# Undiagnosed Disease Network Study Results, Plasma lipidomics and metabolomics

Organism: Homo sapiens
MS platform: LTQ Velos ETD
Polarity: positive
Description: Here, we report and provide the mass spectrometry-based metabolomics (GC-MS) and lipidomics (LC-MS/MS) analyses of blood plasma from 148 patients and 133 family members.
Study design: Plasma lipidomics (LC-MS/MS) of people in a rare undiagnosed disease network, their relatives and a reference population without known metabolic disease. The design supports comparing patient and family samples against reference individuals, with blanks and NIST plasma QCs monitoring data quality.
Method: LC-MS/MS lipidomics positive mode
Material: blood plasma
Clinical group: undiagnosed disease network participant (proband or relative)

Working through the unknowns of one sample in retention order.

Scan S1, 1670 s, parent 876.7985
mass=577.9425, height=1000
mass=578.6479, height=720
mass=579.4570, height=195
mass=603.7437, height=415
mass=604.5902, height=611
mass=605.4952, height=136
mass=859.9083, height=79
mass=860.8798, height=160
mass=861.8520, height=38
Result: Best ion formula, uncertain: C55H106NO6+.

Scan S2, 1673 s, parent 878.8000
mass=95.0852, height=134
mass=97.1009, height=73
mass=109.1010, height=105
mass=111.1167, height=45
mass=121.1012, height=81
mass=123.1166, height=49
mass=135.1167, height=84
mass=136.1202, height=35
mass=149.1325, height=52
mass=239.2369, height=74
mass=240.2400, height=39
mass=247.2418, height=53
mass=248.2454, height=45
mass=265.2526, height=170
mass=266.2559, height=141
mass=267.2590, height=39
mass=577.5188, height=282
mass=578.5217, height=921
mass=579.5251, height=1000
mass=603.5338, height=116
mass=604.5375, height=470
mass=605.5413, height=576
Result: Small ions: 149.1325 C11H17+, 135.1167 C10H15+, 121.1012 C9H13+, 109.1010 C8H13+, 97.1009 C7H13+, 95.0852 C7H11+. Formula: undetermined. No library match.

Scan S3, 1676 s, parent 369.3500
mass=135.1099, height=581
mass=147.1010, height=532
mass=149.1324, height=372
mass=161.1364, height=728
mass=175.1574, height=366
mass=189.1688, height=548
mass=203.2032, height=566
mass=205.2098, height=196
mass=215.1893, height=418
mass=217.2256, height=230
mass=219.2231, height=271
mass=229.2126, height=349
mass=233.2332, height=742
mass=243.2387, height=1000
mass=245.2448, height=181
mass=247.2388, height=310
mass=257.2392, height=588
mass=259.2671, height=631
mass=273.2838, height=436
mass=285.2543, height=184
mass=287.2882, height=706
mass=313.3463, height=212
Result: Best ion formula, uncertain: C27H45+. This scan alone may not settle the call. Some main peaks are unassigned, so the spectrum may be mixed.

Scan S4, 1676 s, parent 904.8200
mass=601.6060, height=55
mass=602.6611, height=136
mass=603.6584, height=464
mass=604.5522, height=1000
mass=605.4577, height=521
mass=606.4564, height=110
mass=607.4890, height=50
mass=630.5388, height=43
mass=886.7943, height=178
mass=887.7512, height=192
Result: Best ion formula, uncertain: C57H108NO6+. The selected precursor is its M+2 isotope peak.

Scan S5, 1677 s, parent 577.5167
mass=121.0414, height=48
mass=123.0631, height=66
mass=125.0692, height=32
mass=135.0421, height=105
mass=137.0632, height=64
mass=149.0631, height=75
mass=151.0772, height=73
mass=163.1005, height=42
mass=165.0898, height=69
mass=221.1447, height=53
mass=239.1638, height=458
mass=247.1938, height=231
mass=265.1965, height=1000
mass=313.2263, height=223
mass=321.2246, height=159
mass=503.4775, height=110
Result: The ion is C37H69O4+. This scan alone may not settle the call.

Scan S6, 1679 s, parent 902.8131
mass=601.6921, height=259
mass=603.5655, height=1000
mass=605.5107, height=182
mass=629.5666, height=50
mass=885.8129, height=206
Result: The ion is C57H108NO6+.

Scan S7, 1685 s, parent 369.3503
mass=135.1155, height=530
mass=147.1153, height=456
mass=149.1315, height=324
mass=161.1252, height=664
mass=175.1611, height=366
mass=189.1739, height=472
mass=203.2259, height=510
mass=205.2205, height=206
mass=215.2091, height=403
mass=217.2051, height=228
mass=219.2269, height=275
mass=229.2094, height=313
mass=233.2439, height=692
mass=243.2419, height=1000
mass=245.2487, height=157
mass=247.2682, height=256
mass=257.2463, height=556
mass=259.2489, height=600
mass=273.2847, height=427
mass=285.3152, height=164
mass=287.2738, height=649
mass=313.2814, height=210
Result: Best ion formula, uncertain: C27H45+. This scan alone may not settle the call. Some main peaks are unassigned, so the spectrum may be mixed.

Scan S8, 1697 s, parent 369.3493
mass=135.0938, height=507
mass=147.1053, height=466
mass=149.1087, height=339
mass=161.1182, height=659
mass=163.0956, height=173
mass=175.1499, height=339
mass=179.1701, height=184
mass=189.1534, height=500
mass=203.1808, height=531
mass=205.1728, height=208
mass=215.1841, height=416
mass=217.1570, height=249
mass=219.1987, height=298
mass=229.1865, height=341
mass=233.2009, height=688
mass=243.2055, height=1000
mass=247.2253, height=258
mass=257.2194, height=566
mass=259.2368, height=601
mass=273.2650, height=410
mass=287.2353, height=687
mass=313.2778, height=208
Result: Best ion formula, uncertain: C27H45+. This scan alone may not settle the call. Some main peaks are unassigned, so the spectrum may be mixed.

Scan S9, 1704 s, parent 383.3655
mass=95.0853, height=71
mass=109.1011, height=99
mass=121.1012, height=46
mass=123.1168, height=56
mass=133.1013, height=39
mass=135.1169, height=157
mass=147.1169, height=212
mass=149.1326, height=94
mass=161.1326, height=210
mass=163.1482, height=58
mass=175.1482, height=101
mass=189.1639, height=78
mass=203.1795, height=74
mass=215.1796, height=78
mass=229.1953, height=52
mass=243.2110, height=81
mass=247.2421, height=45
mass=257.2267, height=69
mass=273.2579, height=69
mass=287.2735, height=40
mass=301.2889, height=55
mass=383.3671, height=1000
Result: The ion is C28H47+.
Structure candidates, most likely first: 0.30 Campesterol, CC(C)C(C)CCC(C)C1CCC2C3CC=C4CC(O)CCC4(C)C3CCC12C as [M+H-H2O]+ | 0.04 6alpha-hydroxycampestanol, CC(C)C(C)CCC(C)C1CCC2C3CC(O)C4CC(O)CCC4(C)C3CCC12C as [M+H-2H2O]+ | 0.66 none of these
Peak assignments: m/z 383.3671 precursor | m/z 301.2889 C22H37+ | m/z 287.2735 C21H35+ | m/z 273.2579 C20H33+ | m/z 257.2267 C19H29+ | m/z 247.2421 C18H31+ | m/z 243.2110 C18H27+ | m/z 229.1953 C17H25+ | m/z 215.1796 C16H23+ | m/z 203.1795 C15H23+ | m/z 189.1639 C14H21+ | m/z 175.1482 C13H19+ | m/z 163.1482 C12H19+ | m/z 161.1326 C12H17+ | m/z 149.1326 C11H17+ | m/z 147.1169 C11H15+ | m/z 135.1169 C10H15+ | m/z 133.1013 C10H13+ | m/z 123.1168 C9H15+ | m/z 121.1012 C9H13+ | m/z 109.1011 C8H13+ | m/z 95.0853 C7H11+

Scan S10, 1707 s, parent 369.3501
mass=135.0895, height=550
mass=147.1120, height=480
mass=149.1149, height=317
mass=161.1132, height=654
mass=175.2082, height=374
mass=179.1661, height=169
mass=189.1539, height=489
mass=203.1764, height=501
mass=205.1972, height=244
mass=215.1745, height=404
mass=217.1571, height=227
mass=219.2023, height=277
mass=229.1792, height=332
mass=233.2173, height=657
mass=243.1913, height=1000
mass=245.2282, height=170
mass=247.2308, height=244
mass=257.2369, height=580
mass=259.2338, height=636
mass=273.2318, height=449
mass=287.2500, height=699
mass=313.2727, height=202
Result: Best ion formula, uncertain: C27H45+. This scan alone may not settle the call. Some main peaks are unassigned, so the spectrum may be mixed.

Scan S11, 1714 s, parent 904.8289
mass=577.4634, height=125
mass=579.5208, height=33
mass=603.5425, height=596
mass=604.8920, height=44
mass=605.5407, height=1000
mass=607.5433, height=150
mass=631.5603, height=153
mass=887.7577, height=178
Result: Best ion formula, uncertain: C57H110NO6+. This scan alone may not settle the call.
Peak assignments: m/z 605.5407 C38H71NO4+•

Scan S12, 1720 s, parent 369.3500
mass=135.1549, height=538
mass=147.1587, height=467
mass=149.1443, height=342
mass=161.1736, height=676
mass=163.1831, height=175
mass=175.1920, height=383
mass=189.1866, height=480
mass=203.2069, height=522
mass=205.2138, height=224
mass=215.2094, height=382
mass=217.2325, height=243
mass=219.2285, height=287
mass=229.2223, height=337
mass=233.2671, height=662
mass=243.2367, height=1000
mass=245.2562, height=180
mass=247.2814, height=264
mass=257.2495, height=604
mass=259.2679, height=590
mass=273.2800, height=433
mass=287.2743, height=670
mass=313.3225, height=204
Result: Best ion formula, uncertain: C27H45+. This scan alone may not settle the call. Some main peaks are unassigned, so the spectrum may be mixed.

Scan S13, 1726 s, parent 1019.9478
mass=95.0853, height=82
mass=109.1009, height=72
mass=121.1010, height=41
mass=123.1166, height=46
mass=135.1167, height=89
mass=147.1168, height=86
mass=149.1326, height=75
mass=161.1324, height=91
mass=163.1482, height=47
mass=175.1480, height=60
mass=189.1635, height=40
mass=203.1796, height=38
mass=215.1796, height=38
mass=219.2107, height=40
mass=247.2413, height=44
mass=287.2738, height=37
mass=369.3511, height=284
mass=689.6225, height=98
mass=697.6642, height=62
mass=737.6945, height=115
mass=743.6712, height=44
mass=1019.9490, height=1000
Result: [M+H]+ of C72H122O2; a weak lead is CC(C)CCCC(C)C1CCC2C3CC=C4CC(CCCCCCCCC=CCCCCCCCC(=O)OC5CCC6(C)C(=CCC7C6CCC6(C)C(C(C)CCCC(C)C)CCC76)C5)CCC4(C)C3CCC12C or something close to it. Class: Steroids and steroid derivatives.
Structure candidates for C72H122O2 [M+H]+, most likely first: 0.40 CC(C)CCCC(C)C1CCC2C3CC=C4CC(CCCCCCCCC=CCCCCCCCC(=O)OC5CCC6(C)C(=CCC7C6CCC6(C)C(C(C)CCCC(C)C)CCC76)C5)CCC4(C)C3CCC12C | 0.60 none of these
Peak assignments: m/z 1019.9490 precursor | m/z 743.6712 C52H87O2+ | m/z 737.6945 C54H89+ | m/z 697.6642 C51H85+ | m/z 689.6225 C48H81O2+ | m/z 369.3511 C27H45+ | m/z 287.2738 C21H35+ | m/z 247.2413 C18H31+ | m/z 219.2107 C16H27+ | m/z 215.1796 C16H23+ | m/z 203.1796 C15H23+ | m/z 189.1635 C14H21+ | m/z 175.1480 C13H19+ | m/z 163.1482 C12H19+ | m/z 161.1324 C12H17+ | m/z 149.1326 C11H17+ | m/z 147.1168 C11H15+ | m/z 135.1167 C10H15+ | m/z 123.1166 C9H15+ | m/z 121.1010 C9H13+ | m/z 109.1009 C8H13+ | m/z 95.0853 C7H11+

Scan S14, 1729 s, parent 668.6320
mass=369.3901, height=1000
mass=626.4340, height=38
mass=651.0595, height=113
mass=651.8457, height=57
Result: Best ion formula, uncertain: C45H82NO2+. This scan alone may not settle the call. Some main peaks are unassigned, so the spectrum may be mixed.

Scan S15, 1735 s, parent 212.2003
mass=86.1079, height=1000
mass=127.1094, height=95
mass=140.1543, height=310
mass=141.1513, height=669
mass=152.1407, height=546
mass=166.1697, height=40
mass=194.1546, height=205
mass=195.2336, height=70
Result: Best ion formula, uncertain: C13H26NO+.
